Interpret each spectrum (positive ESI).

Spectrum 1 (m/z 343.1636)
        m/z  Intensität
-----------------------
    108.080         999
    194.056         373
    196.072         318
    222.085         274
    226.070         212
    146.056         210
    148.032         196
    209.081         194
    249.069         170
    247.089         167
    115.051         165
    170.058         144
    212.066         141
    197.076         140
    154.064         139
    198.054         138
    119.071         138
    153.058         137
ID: Small ions: 108.080 C7H10N+. Formula: undetermined. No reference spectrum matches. Observed at 11.9 min.

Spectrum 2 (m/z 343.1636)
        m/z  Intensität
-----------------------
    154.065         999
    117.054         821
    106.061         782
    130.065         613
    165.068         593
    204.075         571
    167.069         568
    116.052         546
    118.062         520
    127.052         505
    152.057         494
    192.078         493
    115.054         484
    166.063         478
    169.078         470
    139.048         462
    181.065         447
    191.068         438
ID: Small ions: 130.065 C9H8N+, 117.054 C5H9O3+, 115.054 C9H7+. Formula: undetermined. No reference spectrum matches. Observed at 11.9 min.

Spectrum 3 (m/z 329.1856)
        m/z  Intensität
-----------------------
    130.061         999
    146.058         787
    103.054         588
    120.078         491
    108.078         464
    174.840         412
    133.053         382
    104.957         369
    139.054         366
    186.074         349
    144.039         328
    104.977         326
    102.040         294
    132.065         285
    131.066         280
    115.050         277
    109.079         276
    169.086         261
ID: Small ions: 169.086 C9H13O3+, 132.065 C5H10NO3+, 115.050 C4H7N2O2+, 103.054 C8H7+. Formula: undetermined. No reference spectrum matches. Observed at 11.9 min.

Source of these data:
Species: Mostuea brunonis
MS platform: Agilent 6530 QTOF
Preparation in this study: Stem alkaloid extract analysed on an Agilent 6530 QTOF.
Material: stem
Extract: alkaloid extract
Method: Agilent 6530 QTOF
Project: Mostuea brunonis stem alkaloid extract
